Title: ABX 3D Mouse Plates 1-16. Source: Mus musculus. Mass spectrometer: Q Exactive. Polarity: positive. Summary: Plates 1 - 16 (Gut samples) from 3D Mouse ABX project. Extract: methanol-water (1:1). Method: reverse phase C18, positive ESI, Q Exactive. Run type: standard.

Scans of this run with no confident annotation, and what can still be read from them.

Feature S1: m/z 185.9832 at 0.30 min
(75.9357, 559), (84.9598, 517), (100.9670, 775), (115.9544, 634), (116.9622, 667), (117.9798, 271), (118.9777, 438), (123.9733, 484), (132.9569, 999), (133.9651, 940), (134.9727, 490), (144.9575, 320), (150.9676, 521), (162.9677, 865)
Likely inorganic or metal-containing ion. (p = 0.80)

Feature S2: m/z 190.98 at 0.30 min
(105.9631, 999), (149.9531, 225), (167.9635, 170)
Likely inorganic or metal-containing ion. A better scan would help confirm this. (p = 0.69)

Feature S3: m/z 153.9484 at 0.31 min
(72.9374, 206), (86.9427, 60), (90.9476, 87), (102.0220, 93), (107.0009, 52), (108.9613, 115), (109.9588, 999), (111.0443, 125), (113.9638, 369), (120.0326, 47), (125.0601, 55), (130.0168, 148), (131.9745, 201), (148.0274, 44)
Likely inorganic or metal-containing ion. (p = 0.80)

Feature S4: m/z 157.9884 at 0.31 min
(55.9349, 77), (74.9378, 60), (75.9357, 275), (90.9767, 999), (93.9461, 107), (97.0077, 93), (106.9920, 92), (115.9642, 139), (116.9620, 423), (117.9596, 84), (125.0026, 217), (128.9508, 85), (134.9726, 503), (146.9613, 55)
Likely inorganic or metal-containing ion. (p = 0.65)

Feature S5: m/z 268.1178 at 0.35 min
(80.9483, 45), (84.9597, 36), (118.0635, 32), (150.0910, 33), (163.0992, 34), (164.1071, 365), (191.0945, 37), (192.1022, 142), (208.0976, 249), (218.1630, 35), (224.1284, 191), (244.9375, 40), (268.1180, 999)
Formula: undetermined. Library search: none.

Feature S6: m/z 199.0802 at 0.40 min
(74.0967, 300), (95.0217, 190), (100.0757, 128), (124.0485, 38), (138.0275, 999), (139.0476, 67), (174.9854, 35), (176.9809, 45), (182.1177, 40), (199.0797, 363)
Formula: undetermined. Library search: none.

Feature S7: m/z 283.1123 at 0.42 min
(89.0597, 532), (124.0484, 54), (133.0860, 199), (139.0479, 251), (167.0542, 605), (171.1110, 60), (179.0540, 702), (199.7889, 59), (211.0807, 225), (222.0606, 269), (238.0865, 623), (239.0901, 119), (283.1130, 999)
Formula: undetermined. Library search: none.

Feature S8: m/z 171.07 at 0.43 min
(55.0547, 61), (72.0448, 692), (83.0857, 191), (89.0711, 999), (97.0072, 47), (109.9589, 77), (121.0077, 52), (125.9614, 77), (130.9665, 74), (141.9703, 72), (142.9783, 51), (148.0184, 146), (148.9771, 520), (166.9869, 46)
Formula: undetermined. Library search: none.

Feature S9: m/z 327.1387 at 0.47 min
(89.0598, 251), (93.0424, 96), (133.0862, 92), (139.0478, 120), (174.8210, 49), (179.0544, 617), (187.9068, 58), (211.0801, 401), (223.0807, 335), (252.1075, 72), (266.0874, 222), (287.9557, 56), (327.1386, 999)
Formula: undetermined. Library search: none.

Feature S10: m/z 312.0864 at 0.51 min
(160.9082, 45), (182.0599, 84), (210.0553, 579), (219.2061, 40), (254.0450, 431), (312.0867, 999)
Formula: undetermined. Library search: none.

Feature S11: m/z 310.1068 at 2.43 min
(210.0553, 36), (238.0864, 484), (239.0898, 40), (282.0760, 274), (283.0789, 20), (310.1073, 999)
Formula: undetermined. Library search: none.

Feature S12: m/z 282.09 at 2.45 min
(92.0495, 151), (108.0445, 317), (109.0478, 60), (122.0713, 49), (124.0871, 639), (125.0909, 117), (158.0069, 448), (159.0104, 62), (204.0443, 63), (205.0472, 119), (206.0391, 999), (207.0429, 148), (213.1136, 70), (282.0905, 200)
Formula: undetermined. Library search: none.

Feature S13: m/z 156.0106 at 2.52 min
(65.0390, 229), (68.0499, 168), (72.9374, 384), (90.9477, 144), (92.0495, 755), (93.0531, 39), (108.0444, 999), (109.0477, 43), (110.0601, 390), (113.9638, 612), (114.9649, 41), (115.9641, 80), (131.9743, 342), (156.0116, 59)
Formula: undetermined. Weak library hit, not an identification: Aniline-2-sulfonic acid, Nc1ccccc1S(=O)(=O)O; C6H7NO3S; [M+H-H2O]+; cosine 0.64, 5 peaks.

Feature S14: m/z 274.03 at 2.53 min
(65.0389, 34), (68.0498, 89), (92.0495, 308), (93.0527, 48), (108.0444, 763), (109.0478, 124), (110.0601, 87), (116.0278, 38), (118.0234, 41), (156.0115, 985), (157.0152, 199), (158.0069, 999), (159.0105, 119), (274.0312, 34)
Formula: undetermined. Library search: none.

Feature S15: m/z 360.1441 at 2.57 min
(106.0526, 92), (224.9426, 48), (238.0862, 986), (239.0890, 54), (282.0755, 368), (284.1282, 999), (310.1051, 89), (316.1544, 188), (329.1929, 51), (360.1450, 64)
Formula: undetermined. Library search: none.
